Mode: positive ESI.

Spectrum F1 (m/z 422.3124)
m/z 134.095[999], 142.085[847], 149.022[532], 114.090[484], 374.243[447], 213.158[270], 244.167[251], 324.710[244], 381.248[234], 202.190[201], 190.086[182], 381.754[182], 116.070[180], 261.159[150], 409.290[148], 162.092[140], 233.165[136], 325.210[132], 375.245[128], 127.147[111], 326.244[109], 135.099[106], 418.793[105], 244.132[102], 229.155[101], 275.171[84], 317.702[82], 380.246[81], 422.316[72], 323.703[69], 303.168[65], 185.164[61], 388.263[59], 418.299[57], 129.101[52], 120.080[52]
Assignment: Small ions: 127.147 C9H19+, 120.080 C8H10N+, 116.070 C5H10NO2+. Elutes at 6.2 min.

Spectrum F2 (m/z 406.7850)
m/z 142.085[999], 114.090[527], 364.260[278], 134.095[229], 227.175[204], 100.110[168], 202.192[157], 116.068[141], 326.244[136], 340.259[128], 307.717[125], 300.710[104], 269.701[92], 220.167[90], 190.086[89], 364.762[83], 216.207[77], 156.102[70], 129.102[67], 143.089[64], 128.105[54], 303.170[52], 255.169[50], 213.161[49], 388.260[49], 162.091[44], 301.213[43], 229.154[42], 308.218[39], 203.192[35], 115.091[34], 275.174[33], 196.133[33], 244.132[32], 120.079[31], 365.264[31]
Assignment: Small ions: 116.068 C5H10NO2+, 100.110 C6H14N+. Elutes at 6.2 min.

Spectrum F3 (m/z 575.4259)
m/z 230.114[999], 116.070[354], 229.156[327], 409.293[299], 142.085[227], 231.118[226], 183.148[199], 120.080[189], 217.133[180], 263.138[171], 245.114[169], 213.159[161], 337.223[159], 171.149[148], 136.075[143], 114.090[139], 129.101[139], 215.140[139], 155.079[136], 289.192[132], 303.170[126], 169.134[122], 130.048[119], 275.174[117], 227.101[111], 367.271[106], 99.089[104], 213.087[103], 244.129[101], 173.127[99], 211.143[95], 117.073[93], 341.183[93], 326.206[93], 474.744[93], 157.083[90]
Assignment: Small ions: 171.149 C9H19N2O+, 116.070 C5H10NO2+. Elutes at 6.3 min.

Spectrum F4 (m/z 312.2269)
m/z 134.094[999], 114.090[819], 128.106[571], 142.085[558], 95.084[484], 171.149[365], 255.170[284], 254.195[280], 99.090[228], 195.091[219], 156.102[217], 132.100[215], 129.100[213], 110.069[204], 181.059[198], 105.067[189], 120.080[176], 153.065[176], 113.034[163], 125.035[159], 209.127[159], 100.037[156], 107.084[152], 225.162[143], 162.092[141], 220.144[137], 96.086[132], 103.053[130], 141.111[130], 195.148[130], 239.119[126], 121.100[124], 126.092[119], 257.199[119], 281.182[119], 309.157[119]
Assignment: Mass differences fit CH5N to 281.182. Small ions: 126.092 C7H12NO+, 99.090 C5H11N2+. Candidate ion formulas, none certain: C16H30N3O3+, score 0.27. Elutes at 6.4 min.

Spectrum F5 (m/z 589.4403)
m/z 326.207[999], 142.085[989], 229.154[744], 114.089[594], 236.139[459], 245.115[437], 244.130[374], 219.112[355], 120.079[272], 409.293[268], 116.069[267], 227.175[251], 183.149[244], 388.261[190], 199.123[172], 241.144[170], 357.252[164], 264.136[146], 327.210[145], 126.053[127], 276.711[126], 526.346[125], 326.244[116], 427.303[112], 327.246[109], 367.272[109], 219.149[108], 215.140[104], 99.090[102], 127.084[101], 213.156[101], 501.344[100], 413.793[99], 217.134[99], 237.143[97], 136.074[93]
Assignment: Small ions: 116.069 C5H10NO2+, 99.090 C5H11N2+. Elutes at 6.4 min.

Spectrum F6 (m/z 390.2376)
m/z 120.078[999] [C8H10N+], 149.022[893] [C8H5O3+], 132.080[779] [C9H10N+], 129.102[528] [C6H13N2O+], 116.069[507] [C5H10NO2+], 199.142[443] [C10H19N2O2+], 110.070[439] [C5H8N3+], 277.155[421], 172.113[407], 188.143[400] [C13H18N+], 142.086[383] [C7H12NO2+], 162.092[347], 96.077[326], 151.085[326] [C8H11N2O+], 390.233[326] [precursor], 285.168[319], 278.157[312], 147.076[308] [C5H11N2O3+], 154.087[305] [C8H12NO2+], 326.243[290], 120.052[276], 254.201[276], 243.134[269], 127.084[262] [C6H11N2O+], 134.096[259] [C9H12N+], 152.070[259] [C8H10NO2+], 257.163[255] [C16H21N2O+], 275.168[251], 212.176[248], 130.065[244] [C9H8N+], 136.076[244] [C8H10NO+], 217.135[227], 185.090[223] [C8H13N2O3+], 211.096[216] [C11H15O4+], 289.122[213], 124.111[209] [C8H14N+]
Assignment: Ion formula probably C21H32N3O4+. A better scan would help confirm this. (p = 0.76). Elutes at 6.4 min.

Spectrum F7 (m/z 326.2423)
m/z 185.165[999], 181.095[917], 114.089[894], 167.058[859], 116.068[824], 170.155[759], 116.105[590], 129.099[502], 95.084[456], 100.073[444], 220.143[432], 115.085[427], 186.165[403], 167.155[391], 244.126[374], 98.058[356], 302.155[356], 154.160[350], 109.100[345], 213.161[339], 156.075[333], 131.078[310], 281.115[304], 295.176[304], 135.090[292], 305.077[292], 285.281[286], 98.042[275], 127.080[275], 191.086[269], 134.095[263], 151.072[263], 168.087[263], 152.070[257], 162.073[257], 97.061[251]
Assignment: Small ions: 131.078 C5H11N2O2+, 116.068 C5H10NO2+, 115.085 C5H11N2O+. Candidate ion formulas, none certain: C17H32N3O3+, score 0.13. Elutes at 6.5 min.

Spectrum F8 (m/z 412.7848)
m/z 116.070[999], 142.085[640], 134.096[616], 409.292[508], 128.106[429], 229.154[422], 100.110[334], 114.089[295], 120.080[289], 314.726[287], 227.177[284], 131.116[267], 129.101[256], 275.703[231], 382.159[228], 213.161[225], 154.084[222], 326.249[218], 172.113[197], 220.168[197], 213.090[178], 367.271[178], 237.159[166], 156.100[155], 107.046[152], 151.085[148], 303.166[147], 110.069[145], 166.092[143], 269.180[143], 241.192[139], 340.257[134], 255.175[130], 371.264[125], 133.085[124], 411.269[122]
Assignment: Small ions: 116.070 C5H10NO2+, 100.110 C6H14N+. Elutes at 6.5 min.

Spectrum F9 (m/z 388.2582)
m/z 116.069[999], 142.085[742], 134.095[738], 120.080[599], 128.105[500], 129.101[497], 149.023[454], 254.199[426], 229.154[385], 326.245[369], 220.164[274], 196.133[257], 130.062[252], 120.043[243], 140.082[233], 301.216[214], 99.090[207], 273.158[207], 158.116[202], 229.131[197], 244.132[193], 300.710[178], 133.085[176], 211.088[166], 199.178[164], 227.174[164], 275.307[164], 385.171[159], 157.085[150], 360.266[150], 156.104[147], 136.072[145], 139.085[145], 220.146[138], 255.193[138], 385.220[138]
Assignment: Small ions: 116.069 C5H10NO2+, 99.090 C5H11N2+. Candidate ion formulas, none certain: C22H34N3O3+, score 0.21. Elutes at 6.6 min.

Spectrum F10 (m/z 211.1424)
m/z 114.090[999] [C6H12NO+ (C5H7NO lost)], 154.073[439], 98.058[400] [C5H8NO+], 183.149[237] [C10H19N2O+ (CO lost)], 130.063[216] [C9H8N+ (C2H11NO2 lost)], 166.103[216], 138.126[190] [C9H16N+ (C2H3NO2 lost)], 104.047[121] [C7H6N+], 124.106[121], 138.058[118], 167.155[118], 115.089[114], 125.103[114], 126.952[107], 140.997[107], 167.059[107], 135.091[102] [C8H11N2+ (C3H8O2 lost)], 136.954[100], 116.058[98], 107.082[93] [C3H11N2O2+], 131.055[93], 105.043[91] [C6H5N2+], 108.921[91], 127.083[91], 194.119[91], 96.080[88] [C6H10N+], 132.082[88], 144.074[86], 96.065[84], 126.125[84] [C8H16N+ (C3H3NO2 lost)], 135.042[84], 165.098[84], 107.971[81], 122.084[81], 160.041[81], 169.076[81]
Assignment: Ion formula probably C11H19N2O2+. (p = 0.68). Elutes at 6.6 min.
Structure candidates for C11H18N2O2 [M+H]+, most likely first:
10% Cyclo(proline-leucine), CC(C)CC1NC(=O)C2CCCN2C1=O
90% other

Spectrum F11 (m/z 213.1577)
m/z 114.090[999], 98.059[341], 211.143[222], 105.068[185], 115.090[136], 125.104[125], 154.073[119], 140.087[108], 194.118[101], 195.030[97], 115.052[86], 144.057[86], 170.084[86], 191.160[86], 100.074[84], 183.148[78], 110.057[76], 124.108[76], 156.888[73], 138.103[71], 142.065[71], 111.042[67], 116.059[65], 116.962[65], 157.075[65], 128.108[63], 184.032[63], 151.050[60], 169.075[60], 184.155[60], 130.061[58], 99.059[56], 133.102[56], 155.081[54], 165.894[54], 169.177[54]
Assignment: Candidate ion formulas, none certain: C11H21N2O2+, score 0.21. Elutes at 6.6 min.

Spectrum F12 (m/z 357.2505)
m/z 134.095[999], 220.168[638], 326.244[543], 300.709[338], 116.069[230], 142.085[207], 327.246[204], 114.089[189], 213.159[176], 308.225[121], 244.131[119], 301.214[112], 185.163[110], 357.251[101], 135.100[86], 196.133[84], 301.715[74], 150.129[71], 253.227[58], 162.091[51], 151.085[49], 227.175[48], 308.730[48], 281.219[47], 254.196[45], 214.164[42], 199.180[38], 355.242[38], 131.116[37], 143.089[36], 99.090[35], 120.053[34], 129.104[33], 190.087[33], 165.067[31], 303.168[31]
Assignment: Small ions: 116.069 C5H10NO2+. Candidate ion formulas, none certain: C22H33N2O2+, score 0.26. Elutes at 6.8 min.

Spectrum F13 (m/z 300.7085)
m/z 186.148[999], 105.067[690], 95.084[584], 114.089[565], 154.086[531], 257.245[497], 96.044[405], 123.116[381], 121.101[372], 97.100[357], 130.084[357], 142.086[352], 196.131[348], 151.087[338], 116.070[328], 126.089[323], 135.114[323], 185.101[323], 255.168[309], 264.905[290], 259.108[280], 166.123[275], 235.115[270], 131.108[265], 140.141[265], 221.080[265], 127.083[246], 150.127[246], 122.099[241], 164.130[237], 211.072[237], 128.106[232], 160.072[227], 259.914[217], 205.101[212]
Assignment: Small ions: 97.100 C7H13+. Elutes at 6.9 min.

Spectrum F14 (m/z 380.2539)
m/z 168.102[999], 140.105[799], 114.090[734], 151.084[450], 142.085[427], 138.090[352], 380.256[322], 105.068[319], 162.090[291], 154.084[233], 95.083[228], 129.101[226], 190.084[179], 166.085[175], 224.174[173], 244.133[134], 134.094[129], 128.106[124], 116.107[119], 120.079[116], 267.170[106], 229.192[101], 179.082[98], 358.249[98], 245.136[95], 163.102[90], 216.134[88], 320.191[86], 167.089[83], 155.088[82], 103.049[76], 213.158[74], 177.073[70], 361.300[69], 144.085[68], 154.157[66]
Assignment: Small ions: 154.157 C10H20N+. Candidate ion formulas, none certain: C20H34N3O4+, score 0.32; C18H39NO5P+, score 0.08. Elutes at 6.9 min.

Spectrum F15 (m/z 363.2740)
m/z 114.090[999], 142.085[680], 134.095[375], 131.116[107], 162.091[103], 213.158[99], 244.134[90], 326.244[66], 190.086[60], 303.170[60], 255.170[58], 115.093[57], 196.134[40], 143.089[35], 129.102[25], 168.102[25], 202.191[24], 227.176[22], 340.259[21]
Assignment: Candidate ion formulas, none certain: C20H35N4O2+, score 0.16. Elutes at 6.9 min.

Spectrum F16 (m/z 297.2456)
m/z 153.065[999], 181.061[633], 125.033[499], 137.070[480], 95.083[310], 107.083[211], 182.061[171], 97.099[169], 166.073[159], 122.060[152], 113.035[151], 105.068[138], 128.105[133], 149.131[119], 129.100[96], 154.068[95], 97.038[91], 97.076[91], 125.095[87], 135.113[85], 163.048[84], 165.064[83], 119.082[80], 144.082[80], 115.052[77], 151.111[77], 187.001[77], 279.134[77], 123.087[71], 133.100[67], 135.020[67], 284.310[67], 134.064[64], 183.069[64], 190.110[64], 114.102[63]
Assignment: Small ions: 97.099 C7H13+, 97.076 C5H9N2+. Elutes at 7.0 min.

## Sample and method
Species: Xenorhabdus
MS platform: impact
Preparation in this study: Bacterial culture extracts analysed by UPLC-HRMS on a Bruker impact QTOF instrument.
Title: Xenorhabdus Photorhabdus GoetheUni
